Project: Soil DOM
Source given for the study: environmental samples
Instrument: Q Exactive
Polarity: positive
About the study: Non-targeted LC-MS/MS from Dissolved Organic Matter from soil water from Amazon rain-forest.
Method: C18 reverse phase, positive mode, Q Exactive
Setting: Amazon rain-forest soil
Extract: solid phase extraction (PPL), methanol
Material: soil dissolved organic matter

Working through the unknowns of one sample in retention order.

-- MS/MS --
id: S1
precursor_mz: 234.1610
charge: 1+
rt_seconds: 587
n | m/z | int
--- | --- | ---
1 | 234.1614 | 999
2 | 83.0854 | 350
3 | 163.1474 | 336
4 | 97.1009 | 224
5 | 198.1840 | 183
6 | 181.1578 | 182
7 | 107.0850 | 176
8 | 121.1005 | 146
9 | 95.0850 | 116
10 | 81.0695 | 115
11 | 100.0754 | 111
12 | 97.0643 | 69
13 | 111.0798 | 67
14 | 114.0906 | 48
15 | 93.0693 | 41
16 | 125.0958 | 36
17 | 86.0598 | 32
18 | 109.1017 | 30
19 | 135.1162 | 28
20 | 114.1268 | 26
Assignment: Tentatively 12-chlorododecanamide, NC(=O)CCCCCCCCCCCCl or a related isomer (C12H24ClNO, [M+H]+). Estimated probability 0.67.
Peaks:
  234.1614: precursor
  198.1840: C12H24NO+ (loss of HCl)
  125.0958: C8H13O+
  121.1005: C9H13+
  114.1268: C7H16N+
  114.0906: C6H12NO+
  111.0798: C7H11O+
  109.1017: C8H13+
  107.0850: C8H11+
  100.0754: C5H10NO+
  97.1009: C7H13+
  97.0643: C6H9O+
  95.0850: C7H11+
  93.0693: C7H9+
  86.0598: C4H8NO+
  83.0854: C6H11+
  81.0695: C6H9+
Ranked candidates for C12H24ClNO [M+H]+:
  12-chlorododecanamide, NC(=O)CCCCCCCCCCCCl 0.67
  not listed 0.33

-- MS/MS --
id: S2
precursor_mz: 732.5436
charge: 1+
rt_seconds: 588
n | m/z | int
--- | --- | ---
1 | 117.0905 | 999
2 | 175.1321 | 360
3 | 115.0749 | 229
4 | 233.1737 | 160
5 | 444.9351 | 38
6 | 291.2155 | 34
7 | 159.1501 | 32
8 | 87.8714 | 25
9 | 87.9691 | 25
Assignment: [M+NH4]+ of C36H74O13, probably PPG (12), CC(O)COC(C)COC(C)COC(C)COC(C)COC(C)COC(C)COC(C)COC(C)COC(C)COC(C)COC(C)CO. Likely class: Organooxygen compounds. Estimated probability 0.88.
Peaks:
  233.1737: C12H25O4+
  175.1321: C9H19O3+
  117.0905: C6H13O2+
  115.0749: C6H11O2+
Ranked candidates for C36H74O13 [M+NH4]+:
  PPG (12), CC(O)COC(C)COC(C)COC(C)COC(C)COC(C)COC(C)COC(C)COC(C)COC(C)COC(C)COC(C)CO 0.88
  not listed 0.12

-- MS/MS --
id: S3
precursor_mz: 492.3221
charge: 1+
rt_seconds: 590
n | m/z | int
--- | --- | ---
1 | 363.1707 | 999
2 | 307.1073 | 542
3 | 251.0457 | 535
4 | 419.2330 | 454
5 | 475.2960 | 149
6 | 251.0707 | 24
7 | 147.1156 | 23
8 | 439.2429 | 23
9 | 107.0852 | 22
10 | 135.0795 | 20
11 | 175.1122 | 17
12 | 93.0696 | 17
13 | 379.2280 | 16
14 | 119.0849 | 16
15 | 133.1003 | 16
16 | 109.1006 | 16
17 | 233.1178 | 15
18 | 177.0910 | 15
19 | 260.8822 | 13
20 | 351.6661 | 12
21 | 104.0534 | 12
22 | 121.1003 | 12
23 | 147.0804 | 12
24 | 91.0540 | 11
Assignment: Tentatively bis(2,4-ditert-butylphenyl) hydrogen phosphate, CC(C)(C)c1ccc(OP(=O)(O)Oc2ccc(C(C)(C)C)cc2C(C)(C)C)c(C(C)(C)C)c1 (C28H43O4P, [M+NH4]+). Likely class: Organic phosphoric acids and derivatives. Estimated probability 0.63.
Peaks:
  475.2960: C28H44O4P+ (loss of NH3)
  419.2330: C24H36O4P+ (loss of C4H11N)
  363.1707: C20H28O4P+
  307.1073: C16H20O4P+
  251.0457: C12H12O4P+
Ranked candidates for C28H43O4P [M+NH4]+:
  bis(2,4-ditert-butylphenyl) hydrogen phosphate, CC(C)(C)c1ccc(OP(=O)(O)Oc2ccc(C(C)(C)C)cc2C(C)(C)C)c(C(C)(C)C)c1 0.63
  bis(2,6-ditert-butylphenyl) hydrogen phosphate, CC(C)(C)c1cccc(C(C)(C)C)c1OP(=O)(O)Oc1c(C(C)(C)C)cccc1C(C)(C)C 0.04
  bis(3,5-ditert-butylphenyl) hydrogen phosphate, CC(C)(C)c1cc(OP(=O)(O)Oc2cc(C(C)(C)C)cc(C(C)(C)C)c2)cc(C(C)(C)C)c1 0.03
  not listed 0.30

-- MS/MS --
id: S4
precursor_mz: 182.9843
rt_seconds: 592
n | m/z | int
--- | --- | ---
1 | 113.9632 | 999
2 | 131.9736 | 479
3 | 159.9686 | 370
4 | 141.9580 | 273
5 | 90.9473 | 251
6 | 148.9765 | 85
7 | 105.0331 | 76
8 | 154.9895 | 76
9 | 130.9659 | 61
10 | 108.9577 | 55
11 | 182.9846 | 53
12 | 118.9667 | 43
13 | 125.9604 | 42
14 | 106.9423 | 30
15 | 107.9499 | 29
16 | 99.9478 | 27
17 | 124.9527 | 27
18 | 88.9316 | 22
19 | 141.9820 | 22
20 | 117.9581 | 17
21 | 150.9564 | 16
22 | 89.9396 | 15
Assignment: Probably not a sample metabolite as such: iron adduct ion, FeC5H7N2O2+. Estimated probability 0.91.

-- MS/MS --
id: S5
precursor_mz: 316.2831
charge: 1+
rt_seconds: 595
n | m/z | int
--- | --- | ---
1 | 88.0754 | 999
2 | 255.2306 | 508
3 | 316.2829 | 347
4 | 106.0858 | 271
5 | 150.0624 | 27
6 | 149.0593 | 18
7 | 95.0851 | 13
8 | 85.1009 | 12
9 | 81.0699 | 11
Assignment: Likely N,N-bis(2-hydroxyethyl)tetradecanamide, CCCCCCCCCCCCCC(=O)N(CCO)CCO or a close isomer (C18H37NO3, [M+H]+). Likely class: Fatty Acyls. Estimated probability 0.72.
Peaks:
  316.2829: precursor
  255.2306: C16H31O2+ (loss of C2H7NO)
  106.0858: C4H12NO2+
  88.0754: C4H10NO+
Ranked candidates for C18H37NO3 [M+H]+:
  N,N-bis(2-hydroxyethyl)tetradecanamide, CCCCCCCCCCCCCC(=O)N(CCO)CCO 0.72
  not listed 0.28

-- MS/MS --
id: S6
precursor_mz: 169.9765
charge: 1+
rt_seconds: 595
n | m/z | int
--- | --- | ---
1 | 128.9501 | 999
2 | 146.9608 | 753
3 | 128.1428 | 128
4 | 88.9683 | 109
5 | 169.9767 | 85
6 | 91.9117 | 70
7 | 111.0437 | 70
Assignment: Reads as inorganic or metal-containing ion. Estimated probability 0.80.

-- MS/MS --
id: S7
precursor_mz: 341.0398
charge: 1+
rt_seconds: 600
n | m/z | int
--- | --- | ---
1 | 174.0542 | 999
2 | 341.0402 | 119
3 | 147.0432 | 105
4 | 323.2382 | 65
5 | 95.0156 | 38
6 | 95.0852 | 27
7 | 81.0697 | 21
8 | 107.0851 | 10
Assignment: Ranked ion formulas (unconfirmed): C17H13N2O2S2+ (score 0.50, explains 88%). If right, neutral C17H12N2O2S2, [M+H]+. Assuming C17H13N2O2S2+: main product ions: 174.0542 C10H8NO2+, 147.0432 C9H7O2+.

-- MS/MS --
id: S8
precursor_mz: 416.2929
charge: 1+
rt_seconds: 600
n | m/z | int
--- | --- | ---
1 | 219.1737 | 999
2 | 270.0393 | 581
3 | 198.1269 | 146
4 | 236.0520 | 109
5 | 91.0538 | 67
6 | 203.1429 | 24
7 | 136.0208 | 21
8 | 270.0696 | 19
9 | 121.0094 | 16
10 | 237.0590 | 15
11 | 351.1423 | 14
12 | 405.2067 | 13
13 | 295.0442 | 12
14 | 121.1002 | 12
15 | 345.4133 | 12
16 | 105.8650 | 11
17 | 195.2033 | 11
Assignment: Tentatively 2,6-ditert-butyl-4-[(dibenzylamino)methyl]phenol, CC(C)(C)c1cc(CN(Cc2ccccc2)Cc2ccccc2)cc(C(C)(C)C)c1O (C29H37NO, [M+H]+). Estimated probability 0.50.
Peaks:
  219.1737: C15H23O+
  198.1269: C14H16N+
  91.0538: C7H7+
Ranked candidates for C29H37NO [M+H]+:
  2,6-ditert-butyl-4-[(dibenzylamino)methyl]phenol, CC(C)(C)c1cc(CN(Cc2ccccc2)Cc2ccccc2)cc(C(C)(C)C)c1O 0.50
  not listed 0.50

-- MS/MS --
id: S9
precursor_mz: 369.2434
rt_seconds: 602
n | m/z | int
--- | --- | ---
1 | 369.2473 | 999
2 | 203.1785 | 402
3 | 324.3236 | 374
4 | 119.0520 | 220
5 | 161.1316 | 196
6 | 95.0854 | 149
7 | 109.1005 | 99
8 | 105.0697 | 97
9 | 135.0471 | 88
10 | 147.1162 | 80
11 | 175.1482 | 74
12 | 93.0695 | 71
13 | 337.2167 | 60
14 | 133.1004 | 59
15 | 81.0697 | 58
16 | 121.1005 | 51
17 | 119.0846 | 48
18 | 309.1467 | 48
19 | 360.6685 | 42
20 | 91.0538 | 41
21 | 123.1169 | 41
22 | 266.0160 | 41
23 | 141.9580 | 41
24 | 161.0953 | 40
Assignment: Losses from the precursor: CH4O to 337.2167. Fragments with one fitting formula: 161.1316 C12H17+, 147.1162 C11H15+, 133.1004 C10H13+, 123.1169 C9H15+, 121.1005 C9H13+, 119.0846 C9H11+, 109.1005 C8H13+, 105.0697 C8H9+, 95.0854 C7H11+, 93.0695 C7H9+, 91.0538 C7H7+, 81.0697 C6H9+.

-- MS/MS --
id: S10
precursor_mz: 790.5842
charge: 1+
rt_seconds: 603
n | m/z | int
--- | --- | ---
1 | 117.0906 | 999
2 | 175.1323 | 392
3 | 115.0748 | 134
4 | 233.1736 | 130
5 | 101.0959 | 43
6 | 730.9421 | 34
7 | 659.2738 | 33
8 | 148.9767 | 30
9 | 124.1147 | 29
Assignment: [M+NH4]+ of C39H80O14, probably CC(O)COC(C)COC(C)COC(C)COC(C)COC(C)COC(C)COC(C)COC(C)COC(C)COC(C)COC(C)COC(C)CO. Likely class: Organooxygen compounds. Estimated probability 0.75.
Peaks:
  233.1736: C12H25O4+
  175.1323: C9H19O3+
  117.0906: C6H13O2+
  115.0748: C6H11O2+
  101.0959: C6H13O+
Ranked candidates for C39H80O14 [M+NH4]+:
  CC(O)COC(C)COC(C)COC(C)COC(C)COC(C)COC(C)COC(C)COC(C)COC(C)COC(C)COC(C)COC(C)CO 0.75
  not listed 0.25

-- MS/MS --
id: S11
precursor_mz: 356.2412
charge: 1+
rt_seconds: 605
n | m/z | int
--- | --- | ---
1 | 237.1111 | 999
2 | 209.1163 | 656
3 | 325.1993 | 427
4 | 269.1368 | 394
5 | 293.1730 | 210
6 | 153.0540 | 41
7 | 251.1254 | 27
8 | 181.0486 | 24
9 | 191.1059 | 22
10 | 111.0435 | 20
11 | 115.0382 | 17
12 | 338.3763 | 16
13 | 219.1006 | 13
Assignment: Ion formula probably C19H34NO5+. This ion alone may not settle the call. Estimated probability 0.62.
Peaks:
  325.1993: C18H29O5+ (loss of CH5N)
  293.1730: C17H25O4+ (loss of C2H9NO)
  269.1368: C14H21O5+ (loss of C5H13N)
  209.1163: C12H17O3+
  153.0540: C8H9O3+

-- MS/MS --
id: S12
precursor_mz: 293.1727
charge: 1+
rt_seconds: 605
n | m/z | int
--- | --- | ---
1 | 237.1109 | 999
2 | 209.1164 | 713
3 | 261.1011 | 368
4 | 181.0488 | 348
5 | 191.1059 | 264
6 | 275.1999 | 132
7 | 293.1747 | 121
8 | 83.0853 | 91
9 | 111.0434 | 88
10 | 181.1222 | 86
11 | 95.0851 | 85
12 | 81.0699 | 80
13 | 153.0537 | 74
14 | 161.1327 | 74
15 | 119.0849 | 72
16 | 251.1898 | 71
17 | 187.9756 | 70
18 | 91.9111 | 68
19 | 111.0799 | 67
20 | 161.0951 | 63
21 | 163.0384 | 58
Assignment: Likely formula C17H24O4 ([M+H]+, ion C17H25O4+). Estimated probability 0.79.
Peaks:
  293.1747: precursor
  237.1109: C13H17O4+ (loss of C4H8)
  209.1164: C12H17O3+ (loss of C5H8O)
  191.1059: C12H15O2+
  181.1222: C11H17O2+
  181.0488: C9H9O4+
  163.0384: C9H7O3+
  161.1327: C12H17+
  161.0951: C11H13O+
  153.0537: C8H9O3+
  119.0849: C9H11+
  111.0799: C7H11O+
  111.0434: C6H7O2+
  95.0851: C7H11+
  83.0853: C6H11+
  81.0699: C6H9+

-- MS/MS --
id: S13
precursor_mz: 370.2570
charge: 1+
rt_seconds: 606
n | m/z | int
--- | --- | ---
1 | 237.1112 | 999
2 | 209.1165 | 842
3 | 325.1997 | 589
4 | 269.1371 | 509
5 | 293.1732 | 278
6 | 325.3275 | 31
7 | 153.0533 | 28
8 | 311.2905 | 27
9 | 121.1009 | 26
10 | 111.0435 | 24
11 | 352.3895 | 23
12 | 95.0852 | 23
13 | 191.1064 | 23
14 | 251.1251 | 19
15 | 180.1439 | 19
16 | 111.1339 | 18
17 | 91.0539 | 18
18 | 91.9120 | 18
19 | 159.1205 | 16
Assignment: Ion formula probably C20H36NO5+. Estimated probability 0.58.
Peaks:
  325.1997: C18H29O5+ (loss of C2H7N)
  293.1732: C17H25O4+ (loss of C3H11NO)
  269.1371: C14H21O5+
  209.1165: C12H17O3+

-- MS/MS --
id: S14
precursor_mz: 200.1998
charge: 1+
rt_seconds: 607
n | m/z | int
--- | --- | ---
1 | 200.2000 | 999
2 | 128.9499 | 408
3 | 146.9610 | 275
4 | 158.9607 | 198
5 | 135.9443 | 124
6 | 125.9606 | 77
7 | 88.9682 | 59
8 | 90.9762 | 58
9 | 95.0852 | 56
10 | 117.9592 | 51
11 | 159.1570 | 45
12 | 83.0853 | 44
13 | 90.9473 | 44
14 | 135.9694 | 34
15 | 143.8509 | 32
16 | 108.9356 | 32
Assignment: Ion formula probably C12H26NO+. Some main peaks are unassigned, so the spectrum may be mixed.

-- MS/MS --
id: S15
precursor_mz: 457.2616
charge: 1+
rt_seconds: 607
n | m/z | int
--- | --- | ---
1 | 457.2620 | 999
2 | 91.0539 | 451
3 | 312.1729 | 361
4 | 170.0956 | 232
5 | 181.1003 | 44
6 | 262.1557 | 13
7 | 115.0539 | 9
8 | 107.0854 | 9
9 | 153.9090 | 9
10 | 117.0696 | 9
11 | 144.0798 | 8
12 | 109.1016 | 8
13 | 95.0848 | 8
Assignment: Ranked ion formulas (unconfirmed): C33H33N2+ (score 0.85, explains 89%). If right, neutral C33H32N2, [M+H]+. Assuming C33H33N2+: fragments: 312.1729 C23H22N+, 181.1003 C14H13+, 170.0956 C12H12N+, 91.0539 C7H7+.
